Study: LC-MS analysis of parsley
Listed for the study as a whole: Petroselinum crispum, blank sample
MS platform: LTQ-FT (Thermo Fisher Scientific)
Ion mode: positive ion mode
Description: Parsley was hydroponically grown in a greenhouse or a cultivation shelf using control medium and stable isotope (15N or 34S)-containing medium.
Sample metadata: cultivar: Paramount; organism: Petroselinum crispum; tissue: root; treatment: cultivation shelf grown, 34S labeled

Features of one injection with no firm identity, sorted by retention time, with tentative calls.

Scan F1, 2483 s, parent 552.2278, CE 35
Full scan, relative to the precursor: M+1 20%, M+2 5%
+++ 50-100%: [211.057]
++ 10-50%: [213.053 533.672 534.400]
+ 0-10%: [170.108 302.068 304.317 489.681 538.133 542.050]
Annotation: Tentative composition C23H38NO14+. Much of the strong signal is not assigned to this ion.

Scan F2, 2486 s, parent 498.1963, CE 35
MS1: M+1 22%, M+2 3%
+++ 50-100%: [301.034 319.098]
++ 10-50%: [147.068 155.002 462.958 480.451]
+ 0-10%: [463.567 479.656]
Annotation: No annotation.

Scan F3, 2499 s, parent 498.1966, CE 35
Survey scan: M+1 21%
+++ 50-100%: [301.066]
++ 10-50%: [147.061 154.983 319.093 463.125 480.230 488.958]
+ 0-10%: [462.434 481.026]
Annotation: No annotation.

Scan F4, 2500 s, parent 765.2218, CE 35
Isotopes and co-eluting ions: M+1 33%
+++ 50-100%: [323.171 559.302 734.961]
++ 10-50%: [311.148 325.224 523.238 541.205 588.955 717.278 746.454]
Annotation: Tentative composition C33H42NaO19+. Much of the strong signal is not assigned to this ion.

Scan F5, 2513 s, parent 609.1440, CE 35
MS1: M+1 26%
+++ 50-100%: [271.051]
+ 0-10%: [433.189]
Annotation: Tentative composition C27H29O16+. A better scan would help confirm this. Much of the strong signal is not assigned to this ion.

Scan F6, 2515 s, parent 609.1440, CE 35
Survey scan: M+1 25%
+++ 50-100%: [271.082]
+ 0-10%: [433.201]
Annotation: Tentative composition C27H29O16+. A better scan would help confirm this. (p = 0.83).
Possible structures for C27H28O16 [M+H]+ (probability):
O=C(O)C1OC(Oc2cc3oc(-c4ccccc4)cc(=O)c3c(O)c2OC2OC(CO)C(O)C(O)C2O)C(O)C(O)C1O (0.13)
Apigenin 7-glucuronosyl-glucoside, O=C(O)C1OC(OCC2OC(Oc3cc(O)c4c(=O)cc(-c5ccc(O)cc5)oc4c3)C(O)C(O)C2O)C(O)C(O)C1O (0.05)
O=C(OC1OC(CO)C(O)C(O)C1O)C1OC(Oc2cc(O)c3c(=O)cc(-c4ccc(O)cc4)oc3c2)C(O)C(O)C1O (0.05)
other (0.77)
Peak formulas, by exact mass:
271.082: C12H15O7+

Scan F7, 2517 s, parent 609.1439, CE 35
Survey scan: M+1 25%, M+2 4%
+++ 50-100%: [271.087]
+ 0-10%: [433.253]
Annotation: Tentative composition C27H29O16+. A better scan would help confirm this. Much of the strong signal is not assigned to this ion.

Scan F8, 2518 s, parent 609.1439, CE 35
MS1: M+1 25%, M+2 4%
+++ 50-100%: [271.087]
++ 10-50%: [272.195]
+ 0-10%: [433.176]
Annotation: Tentative composition C27H29O16+. A better scan would help confirm this. Much of the strong signal is not assigned to this ion.

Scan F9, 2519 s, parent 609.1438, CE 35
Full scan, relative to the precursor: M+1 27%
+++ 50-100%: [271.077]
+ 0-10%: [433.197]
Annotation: Tentative composition C27H29O16+. A better scan would help confirm this.

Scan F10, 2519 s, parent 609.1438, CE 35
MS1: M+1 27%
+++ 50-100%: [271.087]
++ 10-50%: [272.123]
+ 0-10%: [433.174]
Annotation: Tentative composition C27H29O16+. A better scan would help confirm this. Much of the strong signal is not assigned to this ion.

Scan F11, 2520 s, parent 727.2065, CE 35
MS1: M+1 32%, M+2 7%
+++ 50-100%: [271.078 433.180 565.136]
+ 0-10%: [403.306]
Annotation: Formula candidates: C24H43N2O21S+ 0.79; C26H40N4O18P+ 0.11. If right, neutral C24H42N2O21S, [M+H]+.

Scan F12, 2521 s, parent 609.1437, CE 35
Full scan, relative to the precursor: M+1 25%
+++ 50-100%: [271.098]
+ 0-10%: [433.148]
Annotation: Tentative composition C27H29O16+. A better scan would help confirm this. (p = 0.83).
Possible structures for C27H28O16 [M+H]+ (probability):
O=C(O)C1OC(Oc2cc3oc(-c4ccccc4)cc(=O)c3c(O)c2OC2OC(CO)C(O)C(O)C2O)C(O)C(O)C1O (0.13)
Apigenin 7-glucuronosyl-glucoside, O=C(O)C1OC(OCC2OC(Oc3cc(O)c4c(=O)cc(-c5ccc(O)cc5)oc4c3)C(O)C(O)C2O)C(O)C(O)C1O (0.05)
O=C(OC1OC(CO)C(O)C(O)C1O)C1OC(Oc2cc(O)c3c(=O)cc(-c4ccc(O)cc4)oc3c2)C(O)C(O)C1O (0.05)
other (0.77)
Peak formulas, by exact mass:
271.098: C16H15O4+
433.148: C22H25O9+

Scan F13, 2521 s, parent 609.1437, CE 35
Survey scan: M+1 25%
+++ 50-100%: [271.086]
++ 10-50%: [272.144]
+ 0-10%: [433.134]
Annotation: Tentative composition C27H29O16+. A better scan would help confirm this. Much of the strong signal is not assigned to this ion.

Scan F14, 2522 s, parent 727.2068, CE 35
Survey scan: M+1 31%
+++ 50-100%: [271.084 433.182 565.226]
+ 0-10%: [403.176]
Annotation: Formula candidates: C24H43N2O21S+ 0.69. If right, neutral C24H42N2O21S, [M+H]+. If C24H43N2O21S+: fragment formulas: 433.182 C18H29N2O10+, 271.084 C9H19O7S+.

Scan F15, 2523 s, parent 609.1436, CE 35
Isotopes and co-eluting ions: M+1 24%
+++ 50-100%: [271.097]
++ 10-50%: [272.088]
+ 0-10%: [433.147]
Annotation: Tentative composition C27H29O16+. A better scan would help confirm this. (p = 0.83).
Possible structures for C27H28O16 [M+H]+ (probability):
O=C(O)C1OC(Oc2cc3oc(-c4ccccc4)cc(=O)c3c(O)c2OC2OC(CO)C(O)C(O)C2O)C(O)C(O)C1O (0.13)
Apigenin 7-glucuronosyl-glucoside, O=C(O)C1OC(OCC2OC(Oc3cc(O)c4c(=O)cc(-c5ccc(O)cc5)oc4c3)C(O)C(O)C2O)C(O)C(O)C1O (0.05)
O=C(OC1OC(CO)C(O)C(O)C1O)C1OC(Oc2cc(O)c3c(=O)cc(-c4ccc(O)cc4)oc3c2)C(O)C(O)C1O (0.05)
other (0.77)
Peak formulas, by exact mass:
271.097: C16H15O4+

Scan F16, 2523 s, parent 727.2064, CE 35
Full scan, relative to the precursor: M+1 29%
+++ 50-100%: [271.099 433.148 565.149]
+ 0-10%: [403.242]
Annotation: Formula candidates: C24H43N2O21S+ 0.63; C26H40N4O18P+ 0.16. If right, neutral C24H42N2O21S, [M+H]+. If C24H43N2O21S+: main product ions: 565.149 C21H29N2O16+, 271.099 C13H19O4S+.

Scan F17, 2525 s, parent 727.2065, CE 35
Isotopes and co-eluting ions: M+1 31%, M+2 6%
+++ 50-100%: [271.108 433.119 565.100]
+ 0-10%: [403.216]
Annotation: Formula candidates: C24H43N2O21S+ 0.87. If C24H43N2O21S+: peaks explained: 565.100 C16H25N2O20+, 433.119 C14H25O15+, 271.108 C15H15N2O3+.

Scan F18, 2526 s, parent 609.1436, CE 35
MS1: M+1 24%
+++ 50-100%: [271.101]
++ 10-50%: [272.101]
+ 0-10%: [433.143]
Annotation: Tentative composition C27H29O16+. A better scan would help confirm this. (p = 0.83).
Possible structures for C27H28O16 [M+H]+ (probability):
O=C(O)C1OC(Oc2cc3oc(-c4ccccc4)cc(=O)c3c(O)c2OC2OC(CO)C(O)C(O)C2O)C(O)C(O)C1O (0.13)
Apigenin 7-glucuronosyl-glucoside, O=C(O)C1OC(OCC2OC(Oc3cc(O)c4c(=O)cc(-c5ccc(O)cc5)oc4c3)C(O)C(O)C2O)C(O)C(O)C1O (0.05)
O=C(OC1OC(CO)C(O)C(O)C1O)C1OC(Oc2cc(O)c3c(=O)cc(-c4ccc(O)cc4)oc3c2)C(O)C(O)C1O (0.05)
other (0.77)
Peak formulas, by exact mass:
271.101: C9H19O9+

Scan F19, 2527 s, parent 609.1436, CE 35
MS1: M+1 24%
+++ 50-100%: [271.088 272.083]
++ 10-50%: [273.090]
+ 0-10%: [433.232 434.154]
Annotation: Tentative composition C27H29O16+. A better scan would help confirm this.

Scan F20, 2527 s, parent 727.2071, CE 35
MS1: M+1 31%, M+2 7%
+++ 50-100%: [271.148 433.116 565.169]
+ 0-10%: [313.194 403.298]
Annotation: Tentative composition C32H39O19+. (p = 0.55).
Peak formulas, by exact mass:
271.148: C21H19+
565.169: C30H29O11+

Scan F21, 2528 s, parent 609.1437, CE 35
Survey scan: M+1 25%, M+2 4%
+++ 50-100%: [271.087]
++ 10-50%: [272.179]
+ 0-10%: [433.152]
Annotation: Tentative composition C27H29O16+. A better scan would help confirm this. Much of the strong signal is not assigned to this ion.

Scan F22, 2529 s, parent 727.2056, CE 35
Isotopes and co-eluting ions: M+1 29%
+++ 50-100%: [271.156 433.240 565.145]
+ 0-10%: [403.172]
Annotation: Formula candidates: C24H43N2O21S+ 0.17.

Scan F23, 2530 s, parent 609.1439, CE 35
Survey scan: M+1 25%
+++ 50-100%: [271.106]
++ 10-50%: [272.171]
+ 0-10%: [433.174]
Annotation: Tentative composition C27H29O16+. A better scan would help confirm this. Much of the strong signal is not assigned to this ion.

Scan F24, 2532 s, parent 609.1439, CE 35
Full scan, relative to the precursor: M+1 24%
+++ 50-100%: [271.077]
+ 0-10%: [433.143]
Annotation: Tentative composition C27H29O16+. A better scan would help confirm this.

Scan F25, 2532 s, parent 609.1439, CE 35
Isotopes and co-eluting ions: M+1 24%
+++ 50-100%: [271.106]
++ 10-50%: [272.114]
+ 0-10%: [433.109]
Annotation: Tentative composition C27H29O16+. A better scan would help confirm this. Much of the strong signal is not assigned to this ion.

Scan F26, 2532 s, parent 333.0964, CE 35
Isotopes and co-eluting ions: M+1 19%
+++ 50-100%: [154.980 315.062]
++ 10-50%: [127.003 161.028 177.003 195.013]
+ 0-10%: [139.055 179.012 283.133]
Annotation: Low-mass fragments fit 127.003 C5H3O4+. Formula candidates: C18H16ClF2N2+ 0.42.

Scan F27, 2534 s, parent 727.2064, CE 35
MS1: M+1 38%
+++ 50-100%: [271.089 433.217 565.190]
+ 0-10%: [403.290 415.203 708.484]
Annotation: Formula candidates: C24H43N2O21S+ 0.09.

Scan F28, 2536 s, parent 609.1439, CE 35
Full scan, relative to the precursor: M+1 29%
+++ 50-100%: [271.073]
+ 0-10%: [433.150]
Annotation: Tentative composition C27H29O16+. A better scan would help confirm this.

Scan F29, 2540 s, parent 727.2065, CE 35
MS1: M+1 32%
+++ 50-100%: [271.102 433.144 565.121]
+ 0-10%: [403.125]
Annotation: Formula candidates: C24H43N2O21S+ 0.61. If C24H43N2O21S+: peaks explained: 565.121 C22H29O15S+, 433.144 C17H25N2O11+, 403.125 C17H23O11+, 271.102 C9H19O9+.

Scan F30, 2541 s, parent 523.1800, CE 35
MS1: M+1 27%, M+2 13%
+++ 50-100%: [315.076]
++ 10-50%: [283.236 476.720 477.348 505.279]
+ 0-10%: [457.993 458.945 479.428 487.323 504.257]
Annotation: Tentative composition C25H31O12+. A better scan would help confirm this. Much of the strong signal is not assigned to this ion.
